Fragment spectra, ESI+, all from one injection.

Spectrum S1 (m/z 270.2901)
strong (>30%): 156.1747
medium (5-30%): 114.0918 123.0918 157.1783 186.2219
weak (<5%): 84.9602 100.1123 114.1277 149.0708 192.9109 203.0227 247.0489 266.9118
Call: Tentative composition C16H36N3+. Observed at 1.4 min.
Peaks:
- 156.1747 = C10H22N+
- 186.2219 = C12H28N+ loss of C4H8N2

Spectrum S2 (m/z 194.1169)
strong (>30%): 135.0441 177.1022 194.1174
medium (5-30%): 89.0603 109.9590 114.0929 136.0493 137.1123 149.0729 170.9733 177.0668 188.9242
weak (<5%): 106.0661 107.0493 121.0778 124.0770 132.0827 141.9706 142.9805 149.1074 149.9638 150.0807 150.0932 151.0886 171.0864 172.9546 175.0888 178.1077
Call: The ion is C11H16NO2+. Observed at 1.4 min.

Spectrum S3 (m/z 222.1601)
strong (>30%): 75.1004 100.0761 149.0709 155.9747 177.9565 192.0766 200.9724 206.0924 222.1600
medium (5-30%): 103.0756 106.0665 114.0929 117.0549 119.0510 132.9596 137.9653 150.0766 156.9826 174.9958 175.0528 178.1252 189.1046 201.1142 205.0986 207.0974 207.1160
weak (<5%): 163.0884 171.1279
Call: Ion C12H20N3O+, likely [M+H]+ of C12H19N3O; structure open. Much of the strong signal is not assigned to this ion. Observed at 1.2 min.

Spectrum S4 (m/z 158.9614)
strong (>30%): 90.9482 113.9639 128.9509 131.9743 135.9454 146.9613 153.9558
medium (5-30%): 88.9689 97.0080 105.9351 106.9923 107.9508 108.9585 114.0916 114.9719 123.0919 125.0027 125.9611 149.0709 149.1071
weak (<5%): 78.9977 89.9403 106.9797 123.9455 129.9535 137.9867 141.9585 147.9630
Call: Likely inorganic or metal-containing ion. Observed at 1.2 min.

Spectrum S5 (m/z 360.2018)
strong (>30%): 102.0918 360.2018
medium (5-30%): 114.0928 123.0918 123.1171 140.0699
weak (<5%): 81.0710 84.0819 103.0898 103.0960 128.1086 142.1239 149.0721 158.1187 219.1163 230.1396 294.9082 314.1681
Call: Tentative composition C17H30NO7+. A better scan would help confirm this. Observed at 1.3 min.
Peaks:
- 102.0918 = C5H12NO+
- 114.0928 = C6H12NO+
- 123.1171 = C9H15+
- 140.0699 = C7H10NO2+
- 158.1187 = C8H16NO2+
- 360.2018 = C17H30NO7+ precursor

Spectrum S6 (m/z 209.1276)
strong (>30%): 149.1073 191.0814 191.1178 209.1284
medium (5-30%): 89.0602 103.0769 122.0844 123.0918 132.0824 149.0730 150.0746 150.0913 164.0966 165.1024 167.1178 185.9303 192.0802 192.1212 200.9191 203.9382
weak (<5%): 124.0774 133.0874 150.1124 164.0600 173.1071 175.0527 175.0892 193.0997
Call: Tentative composition C11H17N2O2+. Observed at 1.2 min.
Peaks:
- 103.0769 = C5H11O2+
- 123.0918 = C7H11N2+ loss of C4H6O2
- 124.0774 = C7H10NO+ loss of C4H7NO
- 132.0824 = C9H10N+ loss of C2H7NO2
- 149.1073 = C9H13N2+ loss of C2H4O2
- 150.0913 = C9H12NO+ loss of C2H5NO
- 165.1024 = C9H13N2O+ loss of C2H4O
- 167.1178 = C9H15N2O+ loss of C2H2O
- 173.1071 = C11H13N2+ loss of 2 H2O
- 191.1178 = C11H15N2O+ loss of H2O
- 209.1284 = C11H17N2O2+ precursor

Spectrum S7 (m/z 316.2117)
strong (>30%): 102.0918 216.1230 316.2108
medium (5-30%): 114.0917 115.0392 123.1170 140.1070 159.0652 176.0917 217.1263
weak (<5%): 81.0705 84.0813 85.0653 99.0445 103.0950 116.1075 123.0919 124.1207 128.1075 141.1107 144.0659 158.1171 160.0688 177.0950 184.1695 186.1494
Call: [M+H]+ of C16H29NO5; best candidate, uncertain: COC(=O)CCC(=O)OCCN1C(C)(C)CC(O)CC1(C)C. Observed at 1.4 min.
Peaks:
- 81.0705 = C6H9+
- 84.0813 = C5H10N+
- 85.0653 = C5H9O+
- 99.0445 = C5H7O2+
- 102.0918 = C5H12NO+
- 114.0917 = C6H12NO+
- 115.0392 = C5H7O3+
- 123.1170 = C9H15+
- 140.1070 = C8H14NO+
- 159.0652 = C7H11O4+
- 176.0917 = C7H14NO4+
- 216.1230 = C10H18NO4+
- 316.2108 = C16H30NO5+ precursor
Candidates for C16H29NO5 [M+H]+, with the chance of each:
- COC(=O)CCC(=O)OCCN1C(C)(C)CC(O)CC1(C)C 0.63
- C=C(CC(=O)OC)OOCCN1C(C)(C)CC(O)CC1(C)C 0.06
- COC(=O)CCC(=O)OCCN1C(C)(C)CCC(O)C1(C)C 0.03
- something else 0.28

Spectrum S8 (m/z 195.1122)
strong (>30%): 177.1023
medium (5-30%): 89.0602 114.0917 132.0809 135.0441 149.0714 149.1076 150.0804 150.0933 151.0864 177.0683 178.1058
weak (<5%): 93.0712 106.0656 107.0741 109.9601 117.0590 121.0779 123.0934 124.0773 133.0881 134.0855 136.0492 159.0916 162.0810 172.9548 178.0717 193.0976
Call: Tentative composition C10H15N2O2+. This ion alone may not settle the call. Observed at 1.3 min.
Peaks:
- 106.0656 = C7H8N+ loss of C3H7NO2
- 114.0917 = C6H12NO+ loss of C4H3NO
- 132.0809 = C9H10N+ loss of CH5NO2
- 135.0441 = C8H7O2+ loss of C2H8N2
- 149.0714 = C8H9N2O+ loss of C2H6O
- 149.1076 = C9H13N2+ loss of CH2O2
- 150.0933 = C9H12NO+ loss of CH3NO
- 151.0864 = C8H11N2O+ loss of C2H4O
- 159.0916 = C10H11N2+ loss of 2 H2O
- 177.1023 = C10H13N2O+ loss of H2O

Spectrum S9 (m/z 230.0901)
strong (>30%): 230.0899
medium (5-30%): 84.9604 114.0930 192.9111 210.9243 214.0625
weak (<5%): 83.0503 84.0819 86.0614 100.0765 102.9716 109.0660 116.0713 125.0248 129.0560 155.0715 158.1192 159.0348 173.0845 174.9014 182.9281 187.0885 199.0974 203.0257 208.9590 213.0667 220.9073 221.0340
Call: The ion is C10H13N3NaO2+. This ion alone may not settle the call. Observed at 1.2 min.

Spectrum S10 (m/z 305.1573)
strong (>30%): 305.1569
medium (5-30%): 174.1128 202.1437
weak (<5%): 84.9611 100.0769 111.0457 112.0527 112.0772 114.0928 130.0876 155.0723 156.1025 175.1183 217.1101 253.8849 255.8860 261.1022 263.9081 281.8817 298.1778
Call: Tentative composition C12H26NaO7+. A better scan would help confirm this. Observed at 1.3 min.

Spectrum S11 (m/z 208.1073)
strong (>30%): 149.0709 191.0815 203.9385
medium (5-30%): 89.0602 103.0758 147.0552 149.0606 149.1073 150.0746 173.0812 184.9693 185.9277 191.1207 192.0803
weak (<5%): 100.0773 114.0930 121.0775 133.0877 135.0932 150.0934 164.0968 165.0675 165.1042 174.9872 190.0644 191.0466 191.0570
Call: Tentative composition C10H14N3O2+. Observed at 1.3 min.
Peaks:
- 103.0758 = C5H11O2+
- 147.0552 = C8H7N2O+ loss of C2H7NO
- 149.0606 = C9H9O2+ loss of CH5N3
- 149.0709 = C8H9N2O+ loss of C2H5NO
- 149.1073 = C9H13N2+ loss of CHNO2
- 191.0815 = C10H11N2O2+ loss of NH3

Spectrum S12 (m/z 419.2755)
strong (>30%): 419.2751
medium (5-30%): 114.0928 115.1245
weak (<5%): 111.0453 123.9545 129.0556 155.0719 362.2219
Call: Formula candidates: C20H39N2O7+, score 0.18. By mass alone: 115.1245 C6H15N2+, 114.0928 C6H12NO+. Observed at 1.4 min.

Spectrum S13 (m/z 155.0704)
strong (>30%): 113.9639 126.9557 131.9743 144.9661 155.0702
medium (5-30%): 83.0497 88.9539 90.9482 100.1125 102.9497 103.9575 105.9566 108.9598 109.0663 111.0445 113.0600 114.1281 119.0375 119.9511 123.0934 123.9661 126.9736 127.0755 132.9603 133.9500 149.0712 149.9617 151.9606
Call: Tentative composition C8H11O3+. May be an in-source fragment. Much of the strong signal is not assigned to this ion. Observed at 1.3 min.

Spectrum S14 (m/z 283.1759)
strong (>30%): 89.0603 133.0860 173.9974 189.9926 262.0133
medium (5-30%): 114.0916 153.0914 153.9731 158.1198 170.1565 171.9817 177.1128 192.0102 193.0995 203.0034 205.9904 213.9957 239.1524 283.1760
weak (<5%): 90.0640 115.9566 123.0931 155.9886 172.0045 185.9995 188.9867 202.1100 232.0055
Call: [M+H]+ of C12H26O7; a weak lead is Hexaethylene glycol, OCCOCCOCCOCCOCCOCCO or something close to it. Much of the strong signal is not assigned to this ion. Observed at 1.4 min.

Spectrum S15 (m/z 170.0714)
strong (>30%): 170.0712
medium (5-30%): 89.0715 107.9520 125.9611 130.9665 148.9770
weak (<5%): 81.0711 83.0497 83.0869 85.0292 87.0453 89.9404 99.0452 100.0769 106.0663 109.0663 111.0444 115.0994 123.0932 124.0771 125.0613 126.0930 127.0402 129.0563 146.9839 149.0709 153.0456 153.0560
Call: By mass alone: 125.0613 C7H9O2+, 89.0715 C3H9N2O+. Observed at 1.4 min.

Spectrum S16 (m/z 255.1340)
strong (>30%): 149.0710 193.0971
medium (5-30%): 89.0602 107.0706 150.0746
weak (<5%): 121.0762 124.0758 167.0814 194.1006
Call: [M+H]+ of C12H18N2O4; a weak lead is Cc1ccc(NC(=O)OCCOCCO)cc1N or something close to it. Likely class: Benzene and substituted derivatives. Observed at 1.3 min.
Peaks:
- 89.0602 = C4H9O2+
- 107.0706 = C4H11O3+
- 121.0762 = C7H9N2+
- 149.0710 = C8H9N2O+
- 167.0814 = C8H11N2O2+ loss of C4H8O2
- 193.0971 = C10H13N2O2+ loss of C2H6O2
Candidates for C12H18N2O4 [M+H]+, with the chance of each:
- Cc1ccc(NC(=O)OCCOCCO)cc1N 0.39
- Cc1ccc(N)cc1NC(=O)OCCOCCO 0.21
- Cc1c(N)cccc1NC(=O)OCCOCCO 0.15
- something else 0.25

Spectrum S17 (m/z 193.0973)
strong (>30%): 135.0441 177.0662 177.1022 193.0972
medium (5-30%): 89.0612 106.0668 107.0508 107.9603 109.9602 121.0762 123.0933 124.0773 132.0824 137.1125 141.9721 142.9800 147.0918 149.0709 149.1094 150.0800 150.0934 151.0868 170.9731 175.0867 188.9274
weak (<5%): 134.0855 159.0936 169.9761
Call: The ion is C10H13N2O2+. Observed at 1.3 min.
Peaks:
- 106.0668 = C7H8N+ loss of C3H5NO2
- 107.0508 = C7H7O+ loss of C3H6N2O
- 121.0762 = C7H9N2+ loss of C3H4O2
- 123.0933 = C7H11N2+ loss of C3H2O2
- 124.0773 = C7H10NO+ loss of C3H3NO
- 132.0824 = C9H10N+ loss of CH3NO2
- 135.0441 = C8H7O2+ loss of C2H6N2
- 147.0918 = C9H11N2+ loss of CH2O2
- 149.0709 = C8H9N2O+ loss of C2H4O
- 151.0868 = C8H11N2O+ loss of C2H2O
- 175.0867 = C10H11N2O+ loss of H2O
- 177.0662 = C9H9N2O2+ loss of CH4
- 193.0972 = C10H13N2O2+ precursor

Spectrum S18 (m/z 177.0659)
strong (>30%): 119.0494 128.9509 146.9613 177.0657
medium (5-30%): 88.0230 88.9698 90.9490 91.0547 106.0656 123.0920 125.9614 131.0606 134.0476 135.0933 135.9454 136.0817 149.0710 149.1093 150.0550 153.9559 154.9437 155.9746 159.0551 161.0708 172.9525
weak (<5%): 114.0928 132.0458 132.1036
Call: Ion C9H9N2O2+, likely [M+H]+ of C9H8N2O2; structure open. Observed at 1.2 min.
Peaks:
- 91.0547 = C7H7+ loss of C2H2N2O2
- 106.0656 = C7H8N+ loss of C2HNO2
- 119.0494 = C8H7O+ loss of CH2N2O
- 131.0606 = C8H7N2+ loss of CH2O2
- 132.0458 = C8H6NO+ loss of CH3NO
- 149.0710 = C8H9N2O+ loss of CO
- 150.0550 = C8H8NO2+ loss of HCN
- 159.0551 = C9H7N2O+ loss of H2O
- 177.0657 = C9H9N2O2+ precursor

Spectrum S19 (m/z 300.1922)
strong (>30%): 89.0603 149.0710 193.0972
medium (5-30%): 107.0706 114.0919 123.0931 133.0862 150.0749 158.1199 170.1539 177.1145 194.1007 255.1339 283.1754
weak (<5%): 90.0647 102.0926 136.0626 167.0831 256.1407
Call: Ion C14H26N3O4+, likely [M+NH4]+ of C14H22N2O4; structure open. Observed at 1.3 min.
Peaks:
- 107.0706 = C4H11O3+
- 114.0919 = C6H12NO+
- 123.0931 = C7H11N2+
- 149.0710 = C8H9N2O+
- 167.0831 = C8H11N2O2+
- 170.1539 = C10H20NO+
- 255.1339 = C12H19N2O4+ loss of C2H7N

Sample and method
Sample origin: Homo sapiens
Mass spectrometer: Q Exactive
Preparation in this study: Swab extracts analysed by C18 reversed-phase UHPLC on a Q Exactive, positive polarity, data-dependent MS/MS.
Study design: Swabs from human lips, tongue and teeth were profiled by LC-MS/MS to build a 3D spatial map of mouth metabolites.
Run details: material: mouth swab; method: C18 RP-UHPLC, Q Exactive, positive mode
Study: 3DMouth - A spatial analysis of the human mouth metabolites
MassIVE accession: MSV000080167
